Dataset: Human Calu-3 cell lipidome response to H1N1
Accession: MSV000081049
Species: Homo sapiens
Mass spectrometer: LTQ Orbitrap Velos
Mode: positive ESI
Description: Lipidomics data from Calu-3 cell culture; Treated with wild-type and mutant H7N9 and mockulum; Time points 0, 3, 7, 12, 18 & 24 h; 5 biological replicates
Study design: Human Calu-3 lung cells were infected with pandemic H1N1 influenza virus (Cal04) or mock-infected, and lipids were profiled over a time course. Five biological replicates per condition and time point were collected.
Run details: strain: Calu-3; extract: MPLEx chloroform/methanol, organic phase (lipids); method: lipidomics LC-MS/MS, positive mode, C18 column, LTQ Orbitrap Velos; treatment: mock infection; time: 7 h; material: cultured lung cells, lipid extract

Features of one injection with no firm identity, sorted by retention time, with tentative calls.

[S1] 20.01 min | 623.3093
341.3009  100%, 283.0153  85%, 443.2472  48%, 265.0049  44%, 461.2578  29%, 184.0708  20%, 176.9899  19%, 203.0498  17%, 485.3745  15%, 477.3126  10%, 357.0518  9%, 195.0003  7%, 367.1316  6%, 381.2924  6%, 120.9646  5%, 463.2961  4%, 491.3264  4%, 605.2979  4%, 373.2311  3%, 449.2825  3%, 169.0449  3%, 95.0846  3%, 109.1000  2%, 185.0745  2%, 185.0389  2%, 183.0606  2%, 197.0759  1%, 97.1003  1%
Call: Mass differences fit C6H10O5 to 461.2578, C6H12O6 to 443.2472.

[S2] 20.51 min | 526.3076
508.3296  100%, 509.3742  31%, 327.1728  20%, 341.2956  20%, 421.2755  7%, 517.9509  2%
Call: Best ion formula, uncertain: C33H40N3O3+. This scan alone may not settle the call. Much of the strong signal is not assigned to this ion.

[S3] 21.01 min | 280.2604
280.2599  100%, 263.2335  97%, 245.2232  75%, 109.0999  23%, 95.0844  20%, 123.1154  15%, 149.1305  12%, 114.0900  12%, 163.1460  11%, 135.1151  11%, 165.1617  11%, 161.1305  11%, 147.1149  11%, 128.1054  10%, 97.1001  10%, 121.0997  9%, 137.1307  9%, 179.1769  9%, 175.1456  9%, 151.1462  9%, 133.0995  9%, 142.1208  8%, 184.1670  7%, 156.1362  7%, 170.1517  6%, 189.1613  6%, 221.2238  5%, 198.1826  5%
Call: Mass differences fit NH3 to 263.2335, H2O + NH3 to 245.2232.

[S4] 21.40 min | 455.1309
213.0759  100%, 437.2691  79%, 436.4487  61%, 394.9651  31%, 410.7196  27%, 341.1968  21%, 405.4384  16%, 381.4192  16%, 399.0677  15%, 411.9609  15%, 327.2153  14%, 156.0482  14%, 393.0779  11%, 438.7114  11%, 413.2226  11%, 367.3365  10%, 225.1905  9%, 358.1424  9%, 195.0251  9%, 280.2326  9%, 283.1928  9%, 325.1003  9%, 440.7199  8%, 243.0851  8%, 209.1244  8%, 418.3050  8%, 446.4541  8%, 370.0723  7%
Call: Best ion formula, uncertain: C22H24NaO9+.

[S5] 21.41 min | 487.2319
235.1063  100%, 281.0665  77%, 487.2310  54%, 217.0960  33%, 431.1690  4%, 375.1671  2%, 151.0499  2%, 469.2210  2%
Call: Ranked ion formulas (unconfirmed): C26H32N4NaO4+ (100% of fragment height).

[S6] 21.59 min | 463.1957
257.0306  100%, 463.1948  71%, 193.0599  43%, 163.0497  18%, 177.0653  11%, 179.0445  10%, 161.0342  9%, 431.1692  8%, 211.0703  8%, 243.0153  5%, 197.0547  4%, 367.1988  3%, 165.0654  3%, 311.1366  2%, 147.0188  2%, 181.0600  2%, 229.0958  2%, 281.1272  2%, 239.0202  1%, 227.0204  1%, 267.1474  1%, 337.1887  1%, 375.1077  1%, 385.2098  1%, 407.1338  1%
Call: Ranked ion formulas (unconfirmed): C18H32N4O8P+ (100% of fragment height).

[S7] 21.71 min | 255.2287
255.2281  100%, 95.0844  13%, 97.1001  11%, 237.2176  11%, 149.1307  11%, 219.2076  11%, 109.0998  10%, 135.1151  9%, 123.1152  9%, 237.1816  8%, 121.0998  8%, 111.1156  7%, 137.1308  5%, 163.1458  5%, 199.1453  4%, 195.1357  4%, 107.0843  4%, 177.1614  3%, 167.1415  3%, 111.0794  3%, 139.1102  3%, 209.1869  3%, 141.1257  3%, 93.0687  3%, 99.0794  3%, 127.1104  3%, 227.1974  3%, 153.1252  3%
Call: Mass differences fit H2O to 237.2176, C2H4 to 227.1974, 2 H2O to 219.2076, C2H6O to 209.1869.

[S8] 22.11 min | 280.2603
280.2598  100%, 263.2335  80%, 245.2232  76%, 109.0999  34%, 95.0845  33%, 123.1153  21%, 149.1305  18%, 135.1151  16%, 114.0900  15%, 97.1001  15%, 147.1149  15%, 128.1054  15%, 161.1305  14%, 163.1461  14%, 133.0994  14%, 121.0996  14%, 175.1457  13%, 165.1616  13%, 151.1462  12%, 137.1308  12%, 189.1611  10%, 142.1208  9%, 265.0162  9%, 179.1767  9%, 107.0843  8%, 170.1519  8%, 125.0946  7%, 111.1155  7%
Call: Mass differences fit NH3 to 263.2335, H2O + NH3 to 245.2232.
